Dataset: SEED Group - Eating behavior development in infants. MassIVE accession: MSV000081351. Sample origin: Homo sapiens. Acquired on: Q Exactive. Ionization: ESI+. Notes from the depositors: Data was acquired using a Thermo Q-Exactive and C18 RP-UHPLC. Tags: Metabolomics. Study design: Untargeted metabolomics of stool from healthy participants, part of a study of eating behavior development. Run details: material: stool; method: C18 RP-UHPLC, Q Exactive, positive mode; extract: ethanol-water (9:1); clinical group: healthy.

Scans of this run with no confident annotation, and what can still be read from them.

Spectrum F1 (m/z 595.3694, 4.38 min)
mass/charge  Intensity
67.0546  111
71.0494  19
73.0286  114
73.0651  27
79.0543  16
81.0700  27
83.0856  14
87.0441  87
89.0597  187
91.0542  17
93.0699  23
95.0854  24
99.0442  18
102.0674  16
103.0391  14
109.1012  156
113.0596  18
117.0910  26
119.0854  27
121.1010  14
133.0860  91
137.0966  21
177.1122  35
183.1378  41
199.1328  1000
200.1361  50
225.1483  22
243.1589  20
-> Ranked ion formulas (unconfirmed): C29H55O12+ (96% of fragment height); C30H51N4O8+ (96% of fragment height). Top candidate: [M+H]+ of C29H54O12. Under C29H55O12+: peaks explained: 199.1328 C11H19O3+, 183.1378 C11H19O2+, 109.1012 C8H13+, 89.0597 C4H9O2+, 87.0441 C4H7O2+, 73.0286 C3H5O2+, 67.0546 C5H7+.

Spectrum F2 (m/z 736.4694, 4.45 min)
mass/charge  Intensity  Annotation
67.0545  47  C5H7+
73.0286  64  C3H5O2+
73.0650  11
79.0545  19
81.0336  19
81.0701  15
87.0441  53  C4H7O2+
89.0597  253  C4H9O2+
91.0541  13
93.0698  13
95.0856  14
109.1011  67  C8H13+
117.0909  16
119.0855  15
131.0702  11
133.0859  139
137.0961  12
177.1122  35
197.1532  20
199.1328  1000  C11H19O3+
200.1362  57
225.1485  11
243.1587  16
447.3447  12
-> Best ion formula, uncertain: C33H70NO16+. Another ion of the same compound would help confirm this.

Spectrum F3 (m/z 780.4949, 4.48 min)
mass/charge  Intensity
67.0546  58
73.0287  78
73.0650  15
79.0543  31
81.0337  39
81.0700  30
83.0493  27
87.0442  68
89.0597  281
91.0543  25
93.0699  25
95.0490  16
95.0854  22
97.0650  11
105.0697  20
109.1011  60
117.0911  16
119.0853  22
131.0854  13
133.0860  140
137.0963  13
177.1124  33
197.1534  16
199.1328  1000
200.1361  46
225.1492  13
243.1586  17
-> By mass alone: 109.1011 C8H13+, 89.0597 C4H9O2+, 87.0442 C4H7O2+, 73.0287 C3H5O2+, 67.0546 C5H7+. Commonly read as 89.0597 (polyethylene glycol unit), though other structures fit.

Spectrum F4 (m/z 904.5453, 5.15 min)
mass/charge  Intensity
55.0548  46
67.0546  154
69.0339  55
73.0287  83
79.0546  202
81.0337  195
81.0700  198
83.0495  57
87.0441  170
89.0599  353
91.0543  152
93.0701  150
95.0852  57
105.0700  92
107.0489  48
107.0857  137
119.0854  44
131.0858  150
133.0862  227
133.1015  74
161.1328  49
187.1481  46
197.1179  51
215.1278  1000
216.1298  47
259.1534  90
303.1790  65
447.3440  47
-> By mass alone: 131.0858 C10H11+, 107.0857 C8H11+, 105.0700 C8H9+, 95.0852 C7H11+, 93.0701 C7H9+, 91.0543 C7H7+, 89.0599 C4H9O2+, 87.0441 C4H7O2+, 83.0495 C5H7O+, 81.0700 C6H9+, 81.0337 C5H5O+, 79.0546 C6H7+, 73.0287 C3H5O2+, 69.0339 C4H5O+, 67.0546 C5H7+. Commonly read as 91.0543 (benzyl or tropylium), 89.0599 (polyethylene glycol unit), though other structures fit.

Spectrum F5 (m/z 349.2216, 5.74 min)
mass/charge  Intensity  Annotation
57.0703  62  C4H9+
67.0546  61  C5H7+
69.0702  43  C5H9+
73.0287  34
81.0700  230  C6H9+
82.0734  27
83.0856  31
93.0696  24
95.0855  660  C7H11+
96.0888  94
98.9752  30
109.1012  268  C8H13+
110.1043  31
116.9859  35
121.1012  21
123.1166  19
151.1482  435  C11H19+ loss of C6H14O7
152.1516  106
169.1583  20
171.1380  1000  C10H19O2+ loss of C7H14O5
172.1414  53
175.1484  38
193.1583  27
199.1689  18
207.1739  19
211.1692  36
229.1552  19
289.1769  107
-> C17H33O7+; most likely C17H32O7 as [M+H]+. No structure assigned.

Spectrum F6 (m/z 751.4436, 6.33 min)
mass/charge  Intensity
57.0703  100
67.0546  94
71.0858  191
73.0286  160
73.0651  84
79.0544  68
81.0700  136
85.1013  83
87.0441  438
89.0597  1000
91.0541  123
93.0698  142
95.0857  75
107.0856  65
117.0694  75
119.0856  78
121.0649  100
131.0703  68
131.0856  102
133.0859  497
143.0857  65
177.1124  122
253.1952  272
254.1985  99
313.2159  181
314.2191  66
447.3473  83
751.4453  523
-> Ranked ion formulas (unconfirmed): C44H63O10+ (96% of fragment height). By mass alone: 143.0857 C11H11+, 131.0856 C10H11+, 131.0703 C6H11O3+, 121.0649 C8H9O+, 119.0856 C9H11+, 117.0694 C9H9+, 107.0856 C8H11+, 95.0857 C7H11+, 93.0698 C7H9+, 91.0541 C7H7+, 89.0597 C4H9O2+, 87.0441 C4H7O2+, 85.1013 C6H13+, 81.0700 C6H9+, 79.0544 C6H7+, 73.0651 C4H9O+, 73.0286 C3H5O2+, 71.0858 C5H11+, 67.0546 C5H7+, 57.0703 C4H9+. Commonly read as 89.0597 (polyethylene glycol unit), though other structures fit.

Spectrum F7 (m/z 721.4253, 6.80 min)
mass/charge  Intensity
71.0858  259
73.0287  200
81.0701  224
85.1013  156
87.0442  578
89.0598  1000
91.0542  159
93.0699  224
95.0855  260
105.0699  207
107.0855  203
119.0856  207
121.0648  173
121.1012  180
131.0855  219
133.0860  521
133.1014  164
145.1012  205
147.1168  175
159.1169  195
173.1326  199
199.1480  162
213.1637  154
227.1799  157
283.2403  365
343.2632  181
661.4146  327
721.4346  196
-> By mass alone: 173.1326 C13H17+, 159.1169 C12H15+, 147.1168 C11H15+, 145.1012 C11H13+, 131.0855 C10H11+, 121.1012 C9H13+, 121.0648 C8H9O+, 119.0856 C9H11+, 107.0855 C8H11+, 105.0699 C8H9+, 95.0855 C7H11+, 93.0699 C7H9+, 91.0542 C7H7+, 89.0598 C4H9O2+, 87.0442 C4H7O2+, 85.1013 C6H13+, 81.0701 C6H9+, 73.0287 C3H5O2+, 71.0858 C5H11+. Commonly read as 91.0542 (benzyl or tropylium), 89.0598 (polyethylene glycol unit), though other structures fit.

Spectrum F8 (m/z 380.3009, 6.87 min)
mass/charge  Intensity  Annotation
55.0547  67  C4H7+
57.0704  112  C4H9+
67.0546  424  C5H7+
69.0702  59  C5H9+
71.0858  149  C5H11+
73.0287  260  C3H5O2+
81.0700  542  C6H9+
83.0105  133
83.0856  92  C6H11+
85.1013  120  C6H13+
89.0597  521  C4H9O2+
95.0855  821  C7H11+
97.1013  76  C7H13+
107.0703  61  C4H11O3+
109.1012  751  C8H13+
123.1168  740  C9H15+
133.0859  204
137.1325  109  C10H17+
151.0964  36
177.1124  44
179.1795  753  C13H23+
195.1226  272  C8H19O5+ loss of C11H23NO
239.2005  66
261.1830  80
319.2247  51
320.2263  46
321.2034  1000
335.2791  165  C18H39O5+ loss of CH3NO
-> Best ion formula, uncertain: C19H42NO6+. The call may need more than this one scan.

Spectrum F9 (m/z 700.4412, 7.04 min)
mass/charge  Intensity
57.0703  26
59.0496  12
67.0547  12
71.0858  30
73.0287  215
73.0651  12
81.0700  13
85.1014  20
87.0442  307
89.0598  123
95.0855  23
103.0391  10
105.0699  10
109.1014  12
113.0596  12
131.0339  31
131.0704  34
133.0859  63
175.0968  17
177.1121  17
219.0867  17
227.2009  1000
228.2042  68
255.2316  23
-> Ranked ion formulas (unconfirmed): C40H62NO9+ (95% of fragment height). Under C40H62NO9+: main product ions: 227.2009 C14H27O2+, 87.0442 C4H7O2+, 73.0287 C3H5O2+.

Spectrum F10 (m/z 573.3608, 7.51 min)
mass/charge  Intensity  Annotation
57.0340  99  C3H5O+
57.0703  98  C4H9+
59.0496  1000  C3H7O+
67.0546  87  C5H7+
71.0858  145  C5H11+
73.0286  102  C3H5O2+
73.0650  89  C4H9O+
81.0312  112  C3H6NaO+
81.0699  112  C6H9+
85.1013  97  C6H13+
87.0441  237  C4H7O2+
89.0597  391  C4H9O2+
109.1013  87  C8H13+
117.0909  301  C6H13O2+
121.0649  76  C8H9O+
133.0859  189
171.0627  212  C6H12NaO4+
197.0784  193  C8H14NaO4+
199.0939  106  C8H16NaO4+
199.1329  94  C11H19O3+
213.0736  82  C8H14NaO5+
227.2008  153  C14H27O2+
243.1198  89  C10H20NaO5+
283.2621  122  C18H35O2+
315.1409  155  C13H24NaO7+
415.2303  483  C19H36NaO8+ loss of C9H18O2
431.2250  618  C19H36NaO9+ loss of C9H18O
513.3393  247  C26H50NaO8+ loss of C2H4O2
-> C28H54NaO10+; most likely C28H54O10 as [M+Na]+. No structure assigned. This scan alone may not settle the call.

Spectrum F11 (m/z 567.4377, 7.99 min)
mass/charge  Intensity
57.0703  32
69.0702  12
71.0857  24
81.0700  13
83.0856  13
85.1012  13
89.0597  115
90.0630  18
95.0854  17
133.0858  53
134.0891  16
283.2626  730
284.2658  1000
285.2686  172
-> Best ion formula, uncertain: C30H61O9+. What was isolated is the M+2 isotope of that ion.

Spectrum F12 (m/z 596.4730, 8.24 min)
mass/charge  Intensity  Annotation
57.0703  28
69.0702  14
71.0859  31
81.0699  28
83.0855  16
85.1012  19
87.0444  29
89.0597  144
95.0854  18
103.0388  26
133.0859  64
177.1119  18
227.2008  68  C14H27O2+
255.2321  16
259.1146  74
283.2629  50  C18H35O2+
297.2780  1000  C19H37O2+
298.2821  74
311.2933  114  C20H39O2+
312.2986  33
-> C31H66NO9+; most likely C31H62O9 as [M+NH4]+. No structure assigned. Likely class: Fatty Acyls.
Structure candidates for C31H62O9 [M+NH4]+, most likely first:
20% CCCCCCCCCCCCCCCCC(=O)OCCOCCOCCOCCOCCOCCOCCO (in silico)
80% none of these

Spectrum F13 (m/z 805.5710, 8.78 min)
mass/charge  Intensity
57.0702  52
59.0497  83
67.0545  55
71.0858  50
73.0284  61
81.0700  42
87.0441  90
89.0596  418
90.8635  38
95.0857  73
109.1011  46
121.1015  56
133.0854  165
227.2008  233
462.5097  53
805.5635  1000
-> By mass alone: 121.1015 C9H13+, 109.1011 C8H13+, 95.0857 C7H11+, 89.0596 C4H9O2+, 87.0441 C4H7O2+, 81.0700 C6H9+, 73.0284 C3H5O2+, 71.0858 C5H11+, 67.0545 C5H7+, 59.0497 C3H7O+, 57.0702 C4H9+. Commonly read as 89.0596 (polyethylene glycol unit), though other structures fit.
